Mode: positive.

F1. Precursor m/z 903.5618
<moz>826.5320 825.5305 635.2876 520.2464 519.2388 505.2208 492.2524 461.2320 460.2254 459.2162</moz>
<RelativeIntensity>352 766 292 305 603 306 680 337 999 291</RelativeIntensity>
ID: No confident formula. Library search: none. Retention 10.6 min.

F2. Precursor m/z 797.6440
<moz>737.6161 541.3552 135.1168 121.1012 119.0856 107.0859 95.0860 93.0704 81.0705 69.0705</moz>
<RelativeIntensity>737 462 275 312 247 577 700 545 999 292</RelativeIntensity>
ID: Small ions: 135.1168 C10H15+, 121.1012 C9H13+, 119.0856 C9H11+, 107.0859 C8H11+, 95.0860 C7H11+, 93.0704 C7H9+, 81.0705 C6H9+, 69.0705 C5H9+. No confident formula. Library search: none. Retention 10.6 min.

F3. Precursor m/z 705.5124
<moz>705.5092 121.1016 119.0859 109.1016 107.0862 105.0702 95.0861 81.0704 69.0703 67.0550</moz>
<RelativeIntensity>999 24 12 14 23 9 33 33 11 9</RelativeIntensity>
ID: Small ions: 121.1016 C9H13+, 119.0859 C9H11+, 109.1016 C8H13+, 107.0862 C8H11+, 105.0702 C8H9+, 95.0861 C7H11+, 81.0704 C6H9+, 69.0703 C5H9+. No confident formula. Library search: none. Retention 10.7 min.

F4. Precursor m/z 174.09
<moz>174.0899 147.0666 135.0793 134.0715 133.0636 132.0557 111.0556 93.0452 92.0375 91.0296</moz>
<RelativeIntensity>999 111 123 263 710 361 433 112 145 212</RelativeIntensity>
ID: Small ions: 147.0666 C7H7N4+, 134.0715 C7H8N3+, 132.0557 C7H6N3+. No confident formula. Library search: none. Retention 10.7 min.

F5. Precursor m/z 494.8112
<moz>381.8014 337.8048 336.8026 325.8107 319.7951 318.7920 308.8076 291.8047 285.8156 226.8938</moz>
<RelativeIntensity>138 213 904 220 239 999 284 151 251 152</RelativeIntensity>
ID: Likely inorganic or metal-containing ion. Retention 10.7 min.

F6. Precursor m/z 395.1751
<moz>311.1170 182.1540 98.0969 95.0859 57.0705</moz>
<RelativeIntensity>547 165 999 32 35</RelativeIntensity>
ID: Small ions: 98.0969 C6H12N+. No confident formula. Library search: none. Retention 10.7 min.

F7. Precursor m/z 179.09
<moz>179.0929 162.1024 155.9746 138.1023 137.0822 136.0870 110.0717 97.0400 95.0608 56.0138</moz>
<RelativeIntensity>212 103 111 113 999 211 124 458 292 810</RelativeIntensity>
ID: Small ions: 137.0822 C6H9N4+, 110.0717 C5H8N3+, 97.0400 C4H5N2O+, 95.0608 C5H7N2+. No confident formula. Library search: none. Retention 10.8 min.

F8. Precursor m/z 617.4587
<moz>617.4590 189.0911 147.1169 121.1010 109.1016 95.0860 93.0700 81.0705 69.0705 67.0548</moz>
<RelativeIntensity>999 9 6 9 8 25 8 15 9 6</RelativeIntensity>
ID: Small ions: 147.1169 C11H15+, 121.1010 C9H13+, 109.1016 C8H13+, 95.0860 C7H11+, 93.0700 C7H9+, 67.0548 C5H7+. No confident formula. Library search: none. Retention 10.8 min.

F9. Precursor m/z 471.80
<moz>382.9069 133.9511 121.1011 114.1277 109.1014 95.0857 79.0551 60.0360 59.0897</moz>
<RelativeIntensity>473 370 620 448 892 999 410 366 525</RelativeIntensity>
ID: Likely inorganic or metal-containing ion. A better scan would help confirm this. Retention 10.8 min.

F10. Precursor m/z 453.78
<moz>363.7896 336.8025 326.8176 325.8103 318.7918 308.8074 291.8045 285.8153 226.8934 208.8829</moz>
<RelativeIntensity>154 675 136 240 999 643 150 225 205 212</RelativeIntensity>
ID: Likely inorganic or metal-containing ion. Retention 10.8 min.

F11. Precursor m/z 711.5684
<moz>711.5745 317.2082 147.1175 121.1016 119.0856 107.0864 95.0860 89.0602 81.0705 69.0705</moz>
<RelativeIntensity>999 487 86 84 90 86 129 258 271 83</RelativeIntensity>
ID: Small ions: 147.1175 C11H15+, 121.1016 C9H13+, 119.0856 C9H11+, 95.0860 C7H11+, 89.0602 C4H9O2+, 81.0705 C6H9+. No confident formula. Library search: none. Retention 10.8 min.

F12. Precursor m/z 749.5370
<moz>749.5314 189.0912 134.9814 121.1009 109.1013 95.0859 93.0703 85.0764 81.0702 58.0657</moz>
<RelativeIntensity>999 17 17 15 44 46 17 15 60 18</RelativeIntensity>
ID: Small ions: 121.1009 C9H13+, 109.1013 C8H13+, 95.0859 C7H11+, 93.0703 C7H9+, 85.0764 C4H9N2+, 81.0702 C6H9+, 58.0657 C3H8N+. No confident formula. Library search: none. Retention 10.8 min.

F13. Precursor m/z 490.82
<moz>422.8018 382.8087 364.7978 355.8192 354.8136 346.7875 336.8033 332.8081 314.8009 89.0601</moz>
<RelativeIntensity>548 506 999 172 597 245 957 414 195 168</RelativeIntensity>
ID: Likely inorganic or metal-containing ion. Retention 10.8 min.

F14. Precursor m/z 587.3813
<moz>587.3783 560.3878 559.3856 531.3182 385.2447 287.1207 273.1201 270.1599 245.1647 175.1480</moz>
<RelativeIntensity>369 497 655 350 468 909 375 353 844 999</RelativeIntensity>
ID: No confident formula. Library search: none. Retention 10.8 min.

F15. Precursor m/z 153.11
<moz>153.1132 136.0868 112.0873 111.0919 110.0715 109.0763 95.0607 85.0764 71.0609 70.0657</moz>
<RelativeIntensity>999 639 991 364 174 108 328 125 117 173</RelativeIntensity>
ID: Small ions: 85.0764 C4H9N2+, 71.0609 C3H7N2+, 70.0657 C4H8N+. No confident formula. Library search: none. Retention 10.8 min.

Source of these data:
Source: Euphorbiaceae
Acquired on: Q-Exactive Plus
Preparation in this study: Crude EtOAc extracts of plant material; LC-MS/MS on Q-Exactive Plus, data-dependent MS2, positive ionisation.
Material: plant crude extract
Setting: New Caledonia
Method: Q-Exactive Plus, ddMS2, positive mode
Extract: ethyl acetate
Study: New Caledonian Euphorbiaceae part2
Accession: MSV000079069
